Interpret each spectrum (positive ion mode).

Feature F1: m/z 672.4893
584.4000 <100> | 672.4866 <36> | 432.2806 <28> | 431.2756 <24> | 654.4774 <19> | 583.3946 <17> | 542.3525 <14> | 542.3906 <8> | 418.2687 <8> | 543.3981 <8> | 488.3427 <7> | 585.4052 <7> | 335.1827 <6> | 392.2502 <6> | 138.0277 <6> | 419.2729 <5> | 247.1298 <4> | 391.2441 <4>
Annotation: Best ion formula, uncertain: C39H68NaO7+. What was isolated is the M+1 isotope of that ion. Elutes at 934 s.

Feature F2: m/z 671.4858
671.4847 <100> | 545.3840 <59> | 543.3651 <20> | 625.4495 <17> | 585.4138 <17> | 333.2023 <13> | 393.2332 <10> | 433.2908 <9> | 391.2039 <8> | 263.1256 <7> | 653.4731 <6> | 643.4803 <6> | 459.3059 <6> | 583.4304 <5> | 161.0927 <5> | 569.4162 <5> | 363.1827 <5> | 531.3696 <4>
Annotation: Best ion formula, uncertain: C39H68NaO7+. Elutes at 946 s.

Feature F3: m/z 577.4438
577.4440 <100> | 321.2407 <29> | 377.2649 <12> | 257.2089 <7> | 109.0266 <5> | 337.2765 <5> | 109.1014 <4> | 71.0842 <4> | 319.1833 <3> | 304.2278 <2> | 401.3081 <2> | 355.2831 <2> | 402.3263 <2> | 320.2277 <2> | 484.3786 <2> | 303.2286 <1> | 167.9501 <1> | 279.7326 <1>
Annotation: Best ion formula, uncertain: C33H62NaO6+. Elutes at 927 s.

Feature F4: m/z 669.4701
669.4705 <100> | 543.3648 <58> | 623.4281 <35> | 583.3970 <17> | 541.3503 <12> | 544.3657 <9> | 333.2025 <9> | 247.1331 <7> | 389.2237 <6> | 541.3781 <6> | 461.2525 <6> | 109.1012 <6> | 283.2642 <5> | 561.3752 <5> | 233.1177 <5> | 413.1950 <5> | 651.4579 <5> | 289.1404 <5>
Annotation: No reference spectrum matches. Formula: undetermined. Mass differences fit C2H6O to 623.4281. Fragments with one fitting formula: 109.1012 C8H13+. Elutes at 920 s.

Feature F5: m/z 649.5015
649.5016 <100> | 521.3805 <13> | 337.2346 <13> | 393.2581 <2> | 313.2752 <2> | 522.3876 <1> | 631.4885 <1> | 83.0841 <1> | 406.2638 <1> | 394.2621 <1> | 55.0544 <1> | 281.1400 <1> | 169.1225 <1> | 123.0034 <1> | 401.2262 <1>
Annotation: Best ion formula, uncertain: C37H70NaO7+. Elutes at 949 s.

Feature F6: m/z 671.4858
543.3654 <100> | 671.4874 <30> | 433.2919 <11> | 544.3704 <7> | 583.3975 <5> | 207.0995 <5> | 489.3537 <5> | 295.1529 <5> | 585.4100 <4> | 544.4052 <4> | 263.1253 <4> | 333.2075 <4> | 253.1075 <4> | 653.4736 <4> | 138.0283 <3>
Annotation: C39H68NaO7+; most likely C39H68O7 as [M+Na]+. No structure assigned. This scan alone may not settle the call. Elutes at 940 s.

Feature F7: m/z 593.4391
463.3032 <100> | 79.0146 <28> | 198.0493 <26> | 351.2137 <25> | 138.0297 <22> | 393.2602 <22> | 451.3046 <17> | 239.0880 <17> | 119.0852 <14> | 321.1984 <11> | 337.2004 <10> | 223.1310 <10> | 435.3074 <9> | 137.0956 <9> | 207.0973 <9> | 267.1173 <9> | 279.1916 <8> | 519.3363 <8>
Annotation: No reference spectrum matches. Formula: undetermined. Fragments with one fitting formula: 138.0297 C5H4N3O2+, 137.0956 C9H13O+, 119.0852 C9H11+. Elutes at 916 s.

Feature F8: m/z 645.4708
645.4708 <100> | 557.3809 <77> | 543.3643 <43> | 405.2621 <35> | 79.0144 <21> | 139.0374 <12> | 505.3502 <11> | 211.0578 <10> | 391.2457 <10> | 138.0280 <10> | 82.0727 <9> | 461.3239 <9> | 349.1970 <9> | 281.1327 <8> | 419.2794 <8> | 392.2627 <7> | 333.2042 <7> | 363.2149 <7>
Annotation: Best ion formula, uncertain: C37H66NaO7+. Elutes at 931 s.

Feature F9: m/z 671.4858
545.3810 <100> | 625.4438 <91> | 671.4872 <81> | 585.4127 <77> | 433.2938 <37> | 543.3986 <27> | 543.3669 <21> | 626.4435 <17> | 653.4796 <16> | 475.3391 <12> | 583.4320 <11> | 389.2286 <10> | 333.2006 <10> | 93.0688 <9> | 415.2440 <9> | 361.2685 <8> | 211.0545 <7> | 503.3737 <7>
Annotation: Best ion formula, uncertain: C39H68NaO7+. Elutes at 943 s.

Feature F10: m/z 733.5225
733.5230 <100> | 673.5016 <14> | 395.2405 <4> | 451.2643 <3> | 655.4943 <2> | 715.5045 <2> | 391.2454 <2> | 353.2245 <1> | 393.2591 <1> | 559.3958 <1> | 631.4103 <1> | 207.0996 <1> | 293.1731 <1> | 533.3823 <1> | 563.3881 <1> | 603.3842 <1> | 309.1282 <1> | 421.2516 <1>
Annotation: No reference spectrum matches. Formula: undetermined. Mass differences fit C2H4O2 to 673.5016. Elutes at 919 s.

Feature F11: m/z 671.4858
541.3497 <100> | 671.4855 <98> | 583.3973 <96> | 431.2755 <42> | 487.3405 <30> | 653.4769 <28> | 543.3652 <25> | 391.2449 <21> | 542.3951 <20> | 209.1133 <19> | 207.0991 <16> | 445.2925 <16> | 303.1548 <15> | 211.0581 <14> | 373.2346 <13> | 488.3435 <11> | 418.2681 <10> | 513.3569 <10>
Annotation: C39H68NaO7+; most likely C39H68O7 as [M+Na]+. No structure assigned. Elutes at 936 s.

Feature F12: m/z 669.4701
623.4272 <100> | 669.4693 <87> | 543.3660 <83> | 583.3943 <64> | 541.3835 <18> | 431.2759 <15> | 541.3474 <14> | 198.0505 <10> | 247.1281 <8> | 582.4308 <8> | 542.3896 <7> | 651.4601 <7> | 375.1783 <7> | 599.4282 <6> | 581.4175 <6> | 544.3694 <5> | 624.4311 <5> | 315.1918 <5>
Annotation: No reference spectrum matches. Formula: undetermined. Mass differences fit C2H6O to 623.4272. Elutes at 917 s.

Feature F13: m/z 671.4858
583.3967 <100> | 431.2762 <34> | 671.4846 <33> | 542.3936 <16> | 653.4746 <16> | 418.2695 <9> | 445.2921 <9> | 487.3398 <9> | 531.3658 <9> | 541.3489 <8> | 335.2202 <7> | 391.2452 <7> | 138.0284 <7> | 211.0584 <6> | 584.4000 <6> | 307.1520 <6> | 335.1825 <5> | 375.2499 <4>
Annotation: C39H68NaO7+; most likely C39H68O7 as [M+Na]+. No structure assigned. This scan alone may not settle the call. Elutes at 934 s.

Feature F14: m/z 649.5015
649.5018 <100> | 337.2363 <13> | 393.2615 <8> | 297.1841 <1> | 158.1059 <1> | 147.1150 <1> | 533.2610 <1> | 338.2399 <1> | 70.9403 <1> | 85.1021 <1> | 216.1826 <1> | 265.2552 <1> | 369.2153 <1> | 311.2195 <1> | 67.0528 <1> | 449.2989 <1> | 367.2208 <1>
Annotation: Best ion formula, uncertain: C37H70NaO7+. Elutes at 941 s.

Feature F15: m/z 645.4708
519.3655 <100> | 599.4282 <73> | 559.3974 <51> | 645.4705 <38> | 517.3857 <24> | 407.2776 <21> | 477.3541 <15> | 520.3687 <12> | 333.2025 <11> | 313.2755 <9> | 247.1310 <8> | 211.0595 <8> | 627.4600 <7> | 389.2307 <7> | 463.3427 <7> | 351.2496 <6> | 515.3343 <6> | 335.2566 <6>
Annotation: C37H66NaO7+; most likely C37H66O7 as [M+Na]+. No structure assigned. Elutes at 940 s.

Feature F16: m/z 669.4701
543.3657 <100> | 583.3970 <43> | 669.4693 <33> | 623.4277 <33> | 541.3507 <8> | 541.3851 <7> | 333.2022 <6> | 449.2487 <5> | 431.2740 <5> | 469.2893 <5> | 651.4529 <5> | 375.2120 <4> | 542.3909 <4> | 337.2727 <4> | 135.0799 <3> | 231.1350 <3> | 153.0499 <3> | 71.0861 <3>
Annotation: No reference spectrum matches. Formula candidates: C36H65N2O9+ 0.12. Mass differences fit C2H6O to 623.4277. Elutes at 919 s.

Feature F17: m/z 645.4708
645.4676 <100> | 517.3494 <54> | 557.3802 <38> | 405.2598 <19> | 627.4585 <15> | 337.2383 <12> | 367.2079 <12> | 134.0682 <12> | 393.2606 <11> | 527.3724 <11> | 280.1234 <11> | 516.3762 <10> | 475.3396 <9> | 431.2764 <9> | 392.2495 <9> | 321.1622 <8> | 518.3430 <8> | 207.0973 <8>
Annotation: C37H66NaO7+; most likely C37H66O7 as [M+Na]+. No structure assigned. This scan alone may not settle the call. Elutes at 933 s.

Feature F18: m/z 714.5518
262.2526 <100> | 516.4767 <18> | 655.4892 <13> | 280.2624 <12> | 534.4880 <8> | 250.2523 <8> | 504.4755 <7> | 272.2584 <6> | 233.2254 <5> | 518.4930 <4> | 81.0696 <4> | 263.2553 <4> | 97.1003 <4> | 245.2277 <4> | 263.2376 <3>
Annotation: Tentatively the lipid HexCer 34:2;O3 (C40H75NO9, [M+H]+). Elutes at 916 s.

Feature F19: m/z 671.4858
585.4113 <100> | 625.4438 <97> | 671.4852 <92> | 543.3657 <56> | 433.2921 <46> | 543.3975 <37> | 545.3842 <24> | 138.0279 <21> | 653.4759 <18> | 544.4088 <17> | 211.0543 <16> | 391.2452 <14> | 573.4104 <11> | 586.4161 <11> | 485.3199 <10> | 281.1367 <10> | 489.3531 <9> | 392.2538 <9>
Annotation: Best ion formula, uncertain: C39H68NaO7+. This scan alone may not settle the call. Elutes at 942 s.

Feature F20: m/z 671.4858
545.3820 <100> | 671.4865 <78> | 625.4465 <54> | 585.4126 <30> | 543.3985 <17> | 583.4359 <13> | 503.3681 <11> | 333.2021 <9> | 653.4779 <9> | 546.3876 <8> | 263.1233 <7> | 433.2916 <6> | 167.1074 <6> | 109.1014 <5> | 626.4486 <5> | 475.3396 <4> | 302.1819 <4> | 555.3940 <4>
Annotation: Best ion formula, uncertain: C39H68NaO7+. Elutes at 944 s.

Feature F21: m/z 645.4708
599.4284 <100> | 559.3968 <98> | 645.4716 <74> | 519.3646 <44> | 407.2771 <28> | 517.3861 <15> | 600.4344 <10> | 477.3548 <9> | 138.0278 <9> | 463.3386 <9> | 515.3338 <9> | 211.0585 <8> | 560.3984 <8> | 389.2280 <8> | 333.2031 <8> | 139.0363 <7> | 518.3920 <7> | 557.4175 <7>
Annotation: C37H66NaO7+; most likely C37H66O7 as [M+Na]+. No structure assigned. Elutes at 939 s.

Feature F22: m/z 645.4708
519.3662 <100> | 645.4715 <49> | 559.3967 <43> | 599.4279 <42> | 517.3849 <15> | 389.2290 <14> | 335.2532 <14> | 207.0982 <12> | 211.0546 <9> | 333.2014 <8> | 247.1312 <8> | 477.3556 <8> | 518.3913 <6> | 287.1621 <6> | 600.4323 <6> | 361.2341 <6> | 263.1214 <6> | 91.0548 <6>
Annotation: C37H66NaO7+; most likely C37H66O7 as [M+Na]+. No structure assigned. Elutes at 942 s.

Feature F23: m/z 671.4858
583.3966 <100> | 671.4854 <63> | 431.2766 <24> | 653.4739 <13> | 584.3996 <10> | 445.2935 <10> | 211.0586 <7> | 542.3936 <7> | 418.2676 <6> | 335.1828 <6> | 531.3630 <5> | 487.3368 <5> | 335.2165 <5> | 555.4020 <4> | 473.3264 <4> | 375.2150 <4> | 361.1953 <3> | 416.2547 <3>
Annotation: C39H68NaO7+; most likely C39H68O7 as [M+Na]+. No structure assigned. This scan alone may not settle the call. Elutes at 932 s.

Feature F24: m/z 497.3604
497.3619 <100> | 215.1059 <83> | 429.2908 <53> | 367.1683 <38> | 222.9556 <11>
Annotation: Best ion formula, uncertain: C30H50NaO4+. Elutes at 929 s.

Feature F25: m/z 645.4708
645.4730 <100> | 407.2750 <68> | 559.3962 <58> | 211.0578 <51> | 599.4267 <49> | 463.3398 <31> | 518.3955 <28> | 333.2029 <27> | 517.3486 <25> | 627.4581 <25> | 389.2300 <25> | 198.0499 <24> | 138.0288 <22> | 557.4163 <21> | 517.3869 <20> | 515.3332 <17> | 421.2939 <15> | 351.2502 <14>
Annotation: Best ion formula, uncertain: C37H66NaO7+. Elutes at 938 s.
Possible structures for C37H66O7 [M+Na]+ (probability): Bullatacin, CCCCCCCCCCC(O)C1CCC(C2CCC(C(O)CCCCCCCCCCC(O)CC3=CC(C)OC3=O)O2)O1, p=30%; Bullatacinone, CCCCCCCCCCC(O)C1CCC(C2CCC(C(O)CCCCCCCCCCC3CC(CC(C)=O)C(=O)O3)O2)O1, p=9%; none of these, p=61%

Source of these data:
Organism: Austrobuxus carunculatus
Preparation in this study: Fruit extracted with ethyl acetate; Agilent 6540 Q-TOF LC-MS/MS, DDA, positive ionisation.
Study design: Ethyl acetate extract of Austrobuxus carunculatus fruit was analysed by data-dependent LC-MS/MS in positive ionisation mode for natural product profiling. No comparison groups are defined.
Extract: ethyl acetate
Method: Agilent 6540 Q-TOF, DDA, positive mode
Material: fruit
Study: Austrobuxus carunculatus submission
